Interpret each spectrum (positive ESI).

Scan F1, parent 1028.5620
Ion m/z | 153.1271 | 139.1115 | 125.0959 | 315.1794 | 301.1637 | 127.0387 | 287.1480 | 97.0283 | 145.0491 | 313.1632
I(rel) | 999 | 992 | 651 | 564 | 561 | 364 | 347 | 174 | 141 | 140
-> Low-mass fragments fit 153.1271 C10H17O+, 139.1115 C9H15O+, 127.0387 C6H7O3+, 125.0959 C8H13O+, 97.0283 C5H5O2+. Retention time: 10.5 min.

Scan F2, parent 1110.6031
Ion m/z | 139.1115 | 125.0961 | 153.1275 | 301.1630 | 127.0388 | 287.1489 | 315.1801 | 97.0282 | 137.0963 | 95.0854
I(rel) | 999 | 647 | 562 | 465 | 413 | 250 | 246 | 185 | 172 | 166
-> Low-mass fragments fit 153.1275 C10H17O+, 139.1115 C9H15O+, 137.0963 C9H13O+, 127.0388 C6H7O3+, 125.0961 C8H13O+, 97.0282 C5H5O2+, 95.0854 C7H11+. Retention time: 11.0 min.

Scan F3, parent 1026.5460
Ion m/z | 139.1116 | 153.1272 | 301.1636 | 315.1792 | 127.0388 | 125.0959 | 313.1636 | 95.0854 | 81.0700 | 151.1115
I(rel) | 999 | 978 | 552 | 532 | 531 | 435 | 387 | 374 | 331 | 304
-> Low-mass fragments fit 153.1272 C10H17O+, 151.1115 C10H15O+, 139.1116 C9H15O+, 127.0388 C6H7O3+, 125.0959 C8H13O+, 95.0854 C7H11+, 81.0700 C6H9+. Retention time: 10.4 min.

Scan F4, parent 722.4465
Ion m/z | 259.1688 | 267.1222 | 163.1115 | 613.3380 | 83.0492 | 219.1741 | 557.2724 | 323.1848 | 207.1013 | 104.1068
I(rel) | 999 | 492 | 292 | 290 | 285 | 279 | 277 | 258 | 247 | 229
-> Low-mass fragments fit 163.1115 C11H15O+, 104.1068 C5H14NO+, 83.0492 C5H7O+. Possible markers: 104.1068 (choline). Retention time: 10.5 min.

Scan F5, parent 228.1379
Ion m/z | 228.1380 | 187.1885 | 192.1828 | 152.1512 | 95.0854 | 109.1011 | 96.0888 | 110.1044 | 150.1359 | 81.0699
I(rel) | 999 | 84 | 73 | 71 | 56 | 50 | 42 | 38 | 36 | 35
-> Low-mass fragments fit 109.1011 C8H13+, 95.0854 C7H11+, 81.0699 C6H9+. Retention time: 9.6 min.

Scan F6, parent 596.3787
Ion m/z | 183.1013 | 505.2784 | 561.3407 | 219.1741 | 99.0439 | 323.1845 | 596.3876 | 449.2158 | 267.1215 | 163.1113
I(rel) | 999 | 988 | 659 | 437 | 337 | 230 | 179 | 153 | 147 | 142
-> Low-mass fragments fit 163.1113 C11H15O+, 99.0439 C5H7O2+. Retention time: 10.7 min.

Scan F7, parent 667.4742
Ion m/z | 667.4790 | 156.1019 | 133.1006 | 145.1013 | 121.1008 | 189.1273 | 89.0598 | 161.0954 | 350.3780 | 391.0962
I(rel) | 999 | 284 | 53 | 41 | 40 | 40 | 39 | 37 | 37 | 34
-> Low-mass fragments fit 156.1019 C8H14NO2+, 121.1008 C9H13+, 89.0598 C4H9O2+. Retention time: 8.6 min.

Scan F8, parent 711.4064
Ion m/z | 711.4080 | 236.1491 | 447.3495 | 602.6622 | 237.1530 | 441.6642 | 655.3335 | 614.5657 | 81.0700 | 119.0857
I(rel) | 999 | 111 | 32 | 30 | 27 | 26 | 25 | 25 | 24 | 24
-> Low-mass fragments fit 119.0857 C9H11+, 81.0700 C6H9+. Retention time: 10.9 min.

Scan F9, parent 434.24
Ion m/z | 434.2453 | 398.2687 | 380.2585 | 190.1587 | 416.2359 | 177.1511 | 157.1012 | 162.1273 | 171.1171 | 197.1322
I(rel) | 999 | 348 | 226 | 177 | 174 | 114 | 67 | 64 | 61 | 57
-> Low-mass fragments fit 171.1171 C13H15+, 162.1273 C11H16N+, 157.1012 C12H13+. Retention time: 7.6 min.

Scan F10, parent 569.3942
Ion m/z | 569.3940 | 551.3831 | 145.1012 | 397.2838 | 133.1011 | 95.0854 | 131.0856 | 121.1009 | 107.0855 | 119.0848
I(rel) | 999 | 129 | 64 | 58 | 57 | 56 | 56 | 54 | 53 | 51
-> Low-mass fragments fit 131.0856 C10H11+, 121.1009 C9H13+, 119.0848 C9H11+, 107.0855 C8H11+, 95.0854 C7H11+. Retention time: 8.1 min.

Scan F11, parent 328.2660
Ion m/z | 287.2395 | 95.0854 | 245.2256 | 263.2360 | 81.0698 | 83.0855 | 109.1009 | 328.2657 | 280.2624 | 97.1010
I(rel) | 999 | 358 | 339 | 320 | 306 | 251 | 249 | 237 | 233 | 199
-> Low-mass fragments fit 109.1009 C8H13+, 97.1010 C7H13+, 95.0854 C7H11+, 83.0855 C6H11+, 81.0698 C6H9+. Retention time: 11.0 min.

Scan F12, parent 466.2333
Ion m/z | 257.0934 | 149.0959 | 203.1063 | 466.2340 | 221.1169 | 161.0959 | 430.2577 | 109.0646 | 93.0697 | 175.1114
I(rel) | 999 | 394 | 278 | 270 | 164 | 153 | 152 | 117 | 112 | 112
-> Low-mass fragments fit 149.0959 C10H13O+, 109.0646 C7H9O+, 93.0697 C7H9+. Retention time: 8.2 min.

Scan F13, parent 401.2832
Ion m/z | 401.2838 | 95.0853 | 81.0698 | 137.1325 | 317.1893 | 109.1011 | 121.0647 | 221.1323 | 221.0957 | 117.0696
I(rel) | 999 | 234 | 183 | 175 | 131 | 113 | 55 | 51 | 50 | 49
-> Low-mass fragments fit 137.1325 C10H17+, 121.0647 C8H9O+, 117.0696 C9H9+, 109.1011 C8H13+, 95.0853 C7H11+, 81.0698 C6H9+. Retention time: 12.1 min.

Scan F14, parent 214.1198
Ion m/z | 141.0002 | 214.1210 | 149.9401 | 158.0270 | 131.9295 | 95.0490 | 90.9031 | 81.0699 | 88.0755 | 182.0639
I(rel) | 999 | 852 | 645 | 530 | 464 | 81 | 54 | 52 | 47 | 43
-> Low-mass fragments fit 95.0490 C6H7O+, 81.0699 C6H9+. Retention time: 7.8 min.

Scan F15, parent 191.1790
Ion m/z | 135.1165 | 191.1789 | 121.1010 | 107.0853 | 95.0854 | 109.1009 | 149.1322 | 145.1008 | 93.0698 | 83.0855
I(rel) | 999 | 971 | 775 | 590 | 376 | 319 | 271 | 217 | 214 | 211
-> Low-mass fragments fit 149.1322 C11H17+, 135.1165 C10H15+, 121.1010 C9H13+, 109.1009 C8H13+, 107.0853 C8H11+, 95.0854 C7H11+, 93.0698 C7H9+, 83.0855 C6H11+. Retention time: 9.7 min.

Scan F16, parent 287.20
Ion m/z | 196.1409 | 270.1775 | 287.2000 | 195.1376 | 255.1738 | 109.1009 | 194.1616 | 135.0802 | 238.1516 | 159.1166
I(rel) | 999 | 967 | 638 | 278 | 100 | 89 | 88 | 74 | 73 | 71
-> Low-mass fragments fit 159.1166 C12H15+, 135.0802 C9H11O+, 109.1009 C8H13+. Retention time: 9.8 min.

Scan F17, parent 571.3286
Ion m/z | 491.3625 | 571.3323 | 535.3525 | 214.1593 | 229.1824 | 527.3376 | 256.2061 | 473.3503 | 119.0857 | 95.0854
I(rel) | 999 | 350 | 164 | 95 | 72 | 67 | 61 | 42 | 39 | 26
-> No confident match or formula. Retention time: 8.0 min.

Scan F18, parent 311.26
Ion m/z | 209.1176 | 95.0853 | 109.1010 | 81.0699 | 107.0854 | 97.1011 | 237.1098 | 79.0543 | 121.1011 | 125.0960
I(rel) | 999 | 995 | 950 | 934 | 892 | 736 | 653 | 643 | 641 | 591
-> Low-mass fragments fit 109.1010 C8H13+, 107.0854 C8H11+, 97.1011 C7H13+, 95.0853 C7H11+, 81.0699 C6H9+, 79.0543 C6H7+. Retention time: 9.9 min.

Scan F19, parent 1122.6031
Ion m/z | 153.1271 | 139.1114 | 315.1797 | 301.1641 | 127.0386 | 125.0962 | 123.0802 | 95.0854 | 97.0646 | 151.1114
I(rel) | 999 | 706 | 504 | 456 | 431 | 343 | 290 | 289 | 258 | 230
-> Low-mass fragments fit 153.1271 C10H17O+, 151.1114 C10H15O+, 139.1114 C9H15O+, 127.0386 C6H7O3+, 125.0962 C8H13O+, 123.0802 C8H11O+, 97.0646 C6H9O+, 95.0854 C7H11+. Retention time: 11.0 min.

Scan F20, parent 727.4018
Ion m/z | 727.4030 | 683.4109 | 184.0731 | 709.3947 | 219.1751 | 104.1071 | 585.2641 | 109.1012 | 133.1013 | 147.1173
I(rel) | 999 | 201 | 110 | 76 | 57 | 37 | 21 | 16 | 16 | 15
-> Low-mass fragments fit 109.1012 C8H13+, 104.1071 C5H14NO+. Possible markers: 104.1071 (choline). Retention time: 10.5 min.

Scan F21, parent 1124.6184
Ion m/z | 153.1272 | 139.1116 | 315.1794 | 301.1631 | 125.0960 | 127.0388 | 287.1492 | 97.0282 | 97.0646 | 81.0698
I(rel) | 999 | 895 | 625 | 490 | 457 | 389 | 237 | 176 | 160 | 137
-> Low-mass fragments fit 153.1272 C10H17O+, 139.1116 C9H15O+, 127.0388 C6H7O3+, 125.0960 C8H13O+, 97.0646 C6H9O+, 97.0282 C5H5O2+, 81.0698 C6H9+. Retention time: 11.1 min.

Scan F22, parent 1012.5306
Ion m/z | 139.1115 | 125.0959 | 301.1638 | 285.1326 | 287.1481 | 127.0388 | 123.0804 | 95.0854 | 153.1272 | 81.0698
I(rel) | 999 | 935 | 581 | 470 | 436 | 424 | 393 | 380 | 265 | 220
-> Low-mass fragments fit 153.1272 C10H17O+, 139.1115 C9H15O+, 127.0388 C6H7O3+, 125.0959 C8H13O+, 123.0804 C8H11O+, 95.0854 C7H11+, 81.0698 C6H9+. Retention time: 10.2 min.

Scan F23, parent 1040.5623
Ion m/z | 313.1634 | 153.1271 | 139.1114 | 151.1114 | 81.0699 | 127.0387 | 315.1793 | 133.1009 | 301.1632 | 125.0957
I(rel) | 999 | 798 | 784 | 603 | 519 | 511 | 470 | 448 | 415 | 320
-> Low-mass fragments fit 153.1271 C10H17O+, 151.1114 C10H15O+, 139.1114 C9H15O+, 127.0387 C6H7O3+, 125.0957 C8H13O+, 81.0699 C6H9+. Retention time: 10.5 min.

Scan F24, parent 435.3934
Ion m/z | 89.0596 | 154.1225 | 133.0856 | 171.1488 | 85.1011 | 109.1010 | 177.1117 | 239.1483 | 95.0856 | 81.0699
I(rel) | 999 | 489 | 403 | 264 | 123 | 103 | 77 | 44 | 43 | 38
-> Low-mass fragments fit 171.1488 C9H19N2O+, 154.1225 C9H16NO+, 109.1010 C8H13+, 89.0596 C4H9O2+, 85.1011 C6H13+. Possible markers: 89.0596 (polyethylene glycol unit). Retention time: 11.3 min.

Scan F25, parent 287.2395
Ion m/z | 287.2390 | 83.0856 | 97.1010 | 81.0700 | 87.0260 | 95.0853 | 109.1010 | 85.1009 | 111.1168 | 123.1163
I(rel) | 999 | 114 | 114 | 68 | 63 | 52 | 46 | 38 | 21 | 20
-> Low-mass fragments fit 111.1168 C8H15+, 97.1010 C7H13+, 85.1009 C6H13+, 83.0856 C6H11+, 81.0700 C6H9+. Retention time: 11.1 min.

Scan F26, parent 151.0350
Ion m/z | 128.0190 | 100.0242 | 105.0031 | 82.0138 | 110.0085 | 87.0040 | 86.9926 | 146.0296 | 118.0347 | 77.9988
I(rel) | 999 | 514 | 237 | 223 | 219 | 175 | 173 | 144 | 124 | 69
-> Probably not a sample metabolite as such: magnesium adduct ion, MgC5H7N2O2+. (p = 0.79). Retention time: 13.4 min.

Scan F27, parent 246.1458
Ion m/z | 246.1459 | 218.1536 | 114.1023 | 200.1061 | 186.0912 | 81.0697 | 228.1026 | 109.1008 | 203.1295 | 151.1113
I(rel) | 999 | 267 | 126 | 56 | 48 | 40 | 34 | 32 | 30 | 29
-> Low-mass fragments fit 151.1113 C10H15O+, 114.1023 C5H12N3+, 109.1008 C8H13+, 81.0697 C6H9+. Retention time: 7.9 min.

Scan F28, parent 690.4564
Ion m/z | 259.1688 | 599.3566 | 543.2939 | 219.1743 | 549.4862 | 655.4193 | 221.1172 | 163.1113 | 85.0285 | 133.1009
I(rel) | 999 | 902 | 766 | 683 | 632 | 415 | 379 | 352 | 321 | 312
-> Low-mass fragments fit 163.1113 C11H15O+, 85.0285 C4H5O2+. Retention time: 10.8 min.

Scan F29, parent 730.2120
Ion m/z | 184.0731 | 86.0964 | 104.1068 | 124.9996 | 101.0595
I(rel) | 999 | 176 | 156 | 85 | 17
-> Low-mass fragments fit 104.1068 C5H14NO+, 86.0964 C5H12N+. Possible markers: 104.1068 (choline). Retention time: 10.2 min.
